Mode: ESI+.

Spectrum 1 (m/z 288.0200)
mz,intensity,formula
92.0494,237,C6H6N+
108.0443,413,C6H6NO+
109.0477,54,
110.0599,41,C6H8NO+
132.0136,42,
156.0113,999,C6H6NO2S+
157.0149,142,
158.0067,179,
Annotation: [M+H]+ of C10H10ClN3O3S; best candidate, uncertain: Cc1onc(NS(=O)(=O)c2ccc(N)cc2)c1Cl. Estimated probability 0.67. Elutes at 129 s.
Chance of each structure for C10H10ClN3O3S [M+H]+: Cc1onc(NS(=O)(=O)c2ccc(N)cc2)c1Cl (0.67); none of these (0.33)

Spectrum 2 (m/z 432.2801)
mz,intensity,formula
80.9479,88,
82.9451,57,
87.0440,63,C4H7O2+
89.0598,999,C4H9O2+
133.0860,846,C6H13O3+
177.1121,199,C8H17O4+
415.1755,51,
415.2543,254,C18H39O10+ loss of NH3
Annotation: [M+NH4]+ of C18H38O10, probably Nonaethylene glycol, OCCOCCOCCOCCOCCOCCOCCOCCOCCO. Class: Organooxygen compounds. Estimated probability 0.87. Elutes at 146 s.
Chance of each structure for C18H38O10 [M+NH4]+: Nonaethylene glycol, OCCOCCOCCOCCOCCOCCOCCOCCOCCO (0.87); none of these (0.13)

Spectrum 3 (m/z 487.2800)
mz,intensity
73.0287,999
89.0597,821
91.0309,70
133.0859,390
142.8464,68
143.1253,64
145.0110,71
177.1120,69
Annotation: Fragments with one fitting formula: 133.0859 C6H13O3+, 89.0597 C4H9O2+, 73.0287 C3H5O2+. Tentative formulas, best first: C25H44O7P+ (score 0.37, explains 80%); C23H45NaO7P+ (score 0.29, explains 87%). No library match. Elutes at 127 s.

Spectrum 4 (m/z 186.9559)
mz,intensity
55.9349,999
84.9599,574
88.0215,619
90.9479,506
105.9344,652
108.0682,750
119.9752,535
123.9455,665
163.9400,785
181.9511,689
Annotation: Likely inorganic or metal-containing ion. Estimated probability 0.80. Elutes at 128 s.

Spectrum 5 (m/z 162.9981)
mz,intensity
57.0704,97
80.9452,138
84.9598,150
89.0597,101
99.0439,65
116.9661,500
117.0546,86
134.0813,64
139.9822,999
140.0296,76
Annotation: Likely inorganic or metal-containing ion. This scan alone may not settle the call. Estimated probability 0.78. Elutes at 133 s.

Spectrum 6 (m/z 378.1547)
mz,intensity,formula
194.1177,83,C11H16NO2+
201.1146,40,
272.0912,73,C15H14NO4+
290.1019,66,C15H16NO5+ loss of C4H8O2
332.1125,601,C17H18NO6+ loss of C2H6O
333.1160,65,
350.1236,999,C17H20NO7+ loss of C2H4
351.1269,107,
Annotation: Best ion formula, uncertain: C19H24NO7+. Estimated probability 0.75. Elutes at 142 s.

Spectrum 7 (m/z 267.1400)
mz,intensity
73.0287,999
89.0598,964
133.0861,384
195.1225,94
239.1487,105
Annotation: Fragments with one fitting formula: 89.0598 C4H9O2+, 73.0287 C3H5O2+. Formula: undetermined. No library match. Elutes at 137 s.

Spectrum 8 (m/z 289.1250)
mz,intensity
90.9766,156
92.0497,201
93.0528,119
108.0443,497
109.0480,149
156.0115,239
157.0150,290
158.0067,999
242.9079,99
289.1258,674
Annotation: Best ion formula, uncertain: C11H22NaO7+. Another ion of the same compound would help confirm this. Some main peaks are unassigned, so the spectrum may be mixed. Elutes at 127 s.

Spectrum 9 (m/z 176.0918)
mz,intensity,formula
59.0496,245,C3H7O+
87.0442,999,C4H7O2+ loss of C3H7NO2
104.0706,360,C4H10NO2+ loss of C3H4O2
125.0022,154,
128.0709,112,C6H10NO2+ loss of CH4O2
128.9505,210,
146.9617,190,
148.0967,869,C6H14NO3+ loss of CO
158.0816,168,C7H12NO3+ loss of H2O
176.0930,218,C7H14NO4+ precursor
Annotation: Best ion formula, uncertain: C7H14NO4+. Estimated probability 0.55. Elutes at 150 s.

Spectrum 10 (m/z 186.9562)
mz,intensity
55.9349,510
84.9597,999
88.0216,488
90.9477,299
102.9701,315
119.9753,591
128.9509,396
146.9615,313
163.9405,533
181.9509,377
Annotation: Likely inorganic or metal-containing ion. Estimated probability 0.80. Elutes at 150 s.

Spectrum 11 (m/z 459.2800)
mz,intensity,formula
73.0287,130,C3H5O2+
87.0441,121,C4H7O2+
89.0597,999,C4H9O2+
133.0860,510,C6H13O3+
177.1118,69,C8H17O4+
429.0994,63,
Annotation: [M+H]+ of C20H42O11; best candidate, uncertain: decaethylene glycol, OCCOCCOCCOCCOCCOCCOCCOCCOCCOCCO. Estimated probability 0.66. Elutes at 137 s.
Chance of each structure for C20H42O11 [M+H]+: decaethylene glycol, OCCOCCOCCOCCOCCOCCOCCOCCOCCOCCO (0.66); none of these (0.34)

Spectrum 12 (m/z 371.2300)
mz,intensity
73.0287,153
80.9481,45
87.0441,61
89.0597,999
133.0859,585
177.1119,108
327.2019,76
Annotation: Fragments with one fitting formula: 133.0859 C6H13O3+, 89.0597 C4H9O2+, 87.0441 C4H7O2+, 73.0287 C3H5O2+. Formula: undetermined. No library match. Elutes at 145 s.

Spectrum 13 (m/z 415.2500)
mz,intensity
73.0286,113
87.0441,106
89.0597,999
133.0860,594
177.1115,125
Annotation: Tentative formulas, best first: C22H39O5S+ (score 0.82, explains 84%). If right, neutral C22H38O5S, [M+H]+. If C22H39O5S+: assigned ions: 87.0441 C4H7O2+, 73.0286 C3H5O2+. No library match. Elutes at 146 s.

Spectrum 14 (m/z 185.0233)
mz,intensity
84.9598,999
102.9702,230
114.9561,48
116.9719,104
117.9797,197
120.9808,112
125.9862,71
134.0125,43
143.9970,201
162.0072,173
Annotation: Likely inorganic or metal-containing ion. Estimated probability 0.80. Elutes at 135 s.

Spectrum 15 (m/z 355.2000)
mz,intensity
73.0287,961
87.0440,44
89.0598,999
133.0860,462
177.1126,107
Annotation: Fragments with one fitting formula: 133.0860 C6H13O3+, 89.0598 C4H9O2+, 73.0287 C3H5O2+. Tentative formulas, best first: C17H33NaO4P+ (score 0.31, explains 76%). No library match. Elutes at 127 s.

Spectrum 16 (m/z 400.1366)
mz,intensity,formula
71.0858,54,C5H11+
73.0287,999,C3H5O2+
80.9479,75,
87.0442,52,C4H7O2+
89.0597,964,C4H9O2+
133.0861,513,C6H13O3+
164.1074,58,C10H14NO+
207.0259,199,C8H8NaO5+
327.2004,72,
400.1368,539,C19H23NNaO7+ precursor
Annotation: Best ion formula, uncertain: C19H23NNaO7+. Another ion of the same compound would help confirm this. Estimated probability 0.71. Elutes at 143 s.

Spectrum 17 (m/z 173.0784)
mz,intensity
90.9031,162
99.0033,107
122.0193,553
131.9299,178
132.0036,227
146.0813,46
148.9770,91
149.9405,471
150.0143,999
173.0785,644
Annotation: Best ion formula, uncertain: C6H14NaO4+. The call may need more than this one scan. Some main peaks are unassigned, so the spectrum may be mixed. Elutes at 141 s.

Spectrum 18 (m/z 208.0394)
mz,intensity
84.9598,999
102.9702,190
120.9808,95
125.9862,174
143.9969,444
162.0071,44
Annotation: Reads as calcium adduct ion (CaC7H10N3O2+). Estimated probability 0.80. Elutes at 151 s.

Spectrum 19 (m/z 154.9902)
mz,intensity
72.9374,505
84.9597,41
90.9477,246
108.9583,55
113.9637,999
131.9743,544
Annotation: Likely inorganic or metal-containing ion. Estimated probability 0.80. Elutes at 132 s.

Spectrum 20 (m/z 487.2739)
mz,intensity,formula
69.8823,55,
71.9466,56,
73.0288,999,C3H5O2+
80.9478,91,
81.9898,62,
89.0598,620,C4H9O2+
133.0862,393,C6H13O3+
192.2123,63,
197.0070,62,
Annotation: Best ion formula, uncertain: C21H43O12+. Estimated probability 0.54. Elutes at 138 s.
Chance of each structure for C21H42O12 [M+H]+: O=COCCOCCOCCOCCOCCOCCOCCOCCOCCOCCO (in silico) (0.14); none of these (0.86)

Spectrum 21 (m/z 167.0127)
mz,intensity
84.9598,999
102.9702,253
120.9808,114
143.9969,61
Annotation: Likely inorganic or metal-containing ion. Estimated probability 0.80. Elutes at 144 s.

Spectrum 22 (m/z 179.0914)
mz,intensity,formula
56.9653,144,
73.0287,999,C3H5O2+
89.0597,94,C4H9O2+ loss of C3H6O3
97.9912,85,
116.0019,70,
119.0493,79,
155.9749,49,
Annotation: Best ion formula, uncertain: C7H15O5+. Estimated probability 0.63. Elutes at 146 s.
Chance of each structure for C7H14O5 [M+H]+: 2-[2-(2-hydroxyethoxy)ethoxy]ethyl formate, O=COCCOCCOCCO (0.40); none of these (0.60)

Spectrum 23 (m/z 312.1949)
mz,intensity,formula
58.0656,999,C3H8N+
73.0287,257,C3H5O2+
89.0598,242,
133.0857,89,
239.1495,44,
248.9009,50,
294.1839,63,
312.1952,218,C20H26NO2+ precursor
Annotation: Ion C20H26NO2+, likely [M+H]+ of C20H25NO2; structure open. Estimated probability 0.73. Elutes at 149 s.

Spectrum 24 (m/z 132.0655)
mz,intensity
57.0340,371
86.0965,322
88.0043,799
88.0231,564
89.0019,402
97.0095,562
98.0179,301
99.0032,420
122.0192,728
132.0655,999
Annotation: Best ion formula, uncertain: C5H10NO3+. The call may need more than this one scan. Some main peaks are unassigned, so the spectrum may be mixed. Elutes at 141 s.

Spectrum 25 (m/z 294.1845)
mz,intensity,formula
58.0656,262,C3H8N+ dimethyliminium
73.0289,144,
84.0809,91,C5H10N+
191.0860,76,C15H11+
205.1008,166,C16H13+ loss of C4H11NO
216.0942,208,C17H12+•
231.1169,366,C18H15+ loss of C2H9NO
276.1742,999,C20H22N+ loss of H2O
277.1773,78,
294.1847,258,C20H24NO+ precursor
Annotation: [M+H]+ of C20H23NO, probably E-10-Hydroxyamitriptyline, CN(C)CCC=C1c2ccccc2CC(O)c2ccccc21. Class: Dibenzocycloheptenes. Estimated probability 0.71. Elutes at 142 s.
Chance of each structure for C20H23NO [M+H]+: E-10-Hydroxyamitriptyline, CN(C)CCC=C1c2ccccc2CC(O)c2ccccc21 (0.71); CN(C)CCCC1(O)c2ccccc2C=Cc2ccccc21 (0.05); none of these (0.24)

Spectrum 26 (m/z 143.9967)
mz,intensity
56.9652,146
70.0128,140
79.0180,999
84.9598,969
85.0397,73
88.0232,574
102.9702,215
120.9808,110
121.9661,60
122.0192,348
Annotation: Fragments with one fitting formula: 79.0180 C5H3O+. Formula: undetermined. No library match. Elutes at 145 s.

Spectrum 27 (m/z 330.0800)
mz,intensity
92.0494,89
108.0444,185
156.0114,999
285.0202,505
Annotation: Fragments with one fitting formula: 108.0444 C6H6NO+, 92.0494 C6H6N+. Formula: undetermined. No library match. Elutes at 128 s.

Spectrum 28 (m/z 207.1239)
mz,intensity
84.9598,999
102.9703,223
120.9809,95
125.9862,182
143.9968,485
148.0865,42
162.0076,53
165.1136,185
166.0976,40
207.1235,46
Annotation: Best ion formula, uncertain: C10H15N4O+. The call may need more than this one scan. Some main peaks are unassigned, so the spectrum may be mixed. Elutes at 146 s.

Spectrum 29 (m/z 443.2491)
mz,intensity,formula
73.0286,999,C3H5O2+
80.9481,72,
89.0597,735,C4H9O2+
133.0860,385,C6H13O3+
177.1121,56,C8H17O4+
182.9793,41,
232.9275,50,
Annotation: Ion C19H39O11+, likely [M+H]+ of C19H38O11; structure open. Estimated probability 0.76. Elutes at 147 s.
Chance of each structure for C19H38O11 [M+H]+: O=COCCOCCOCCOCCOCCOCCOCCOCCOCCO (in silico) (0.17); O=C(O)CCOCCOCCOCCOCCOCCOCCOCCOCCO (0.05); none of these (0.78)

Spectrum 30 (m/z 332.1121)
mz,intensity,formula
80.9478,71,
149.0600,301,C9H9O2+
162.0911,104,C10H12NO+
194.1179,338,
201.1150,336,C13H15NO+•
272.0909,294,C15H14NO4+ loss of C2H4O2
273.0988,70,C15H15NO4+•
290.1024,257,C15H16NO5+ loss of C2H2O
332.1110,999,C17H18NO6+ precursor
Annotation: Best ion formula, uncertain: C17H18NO6+. Estimated probability 0.61. Elutes at 142 s.

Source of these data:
Acquired on: Q Exactive
Preparation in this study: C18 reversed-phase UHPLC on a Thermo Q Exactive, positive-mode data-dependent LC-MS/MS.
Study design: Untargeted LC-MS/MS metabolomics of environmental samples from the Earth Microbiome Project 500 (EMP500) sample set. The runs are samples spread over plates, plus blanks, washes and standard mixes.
This injection: method: C18 reversed-phase UHPLC, Q Exactive, positive mode; run type: standard; material: standard mix
Data set: EMP 500 Metabolomics
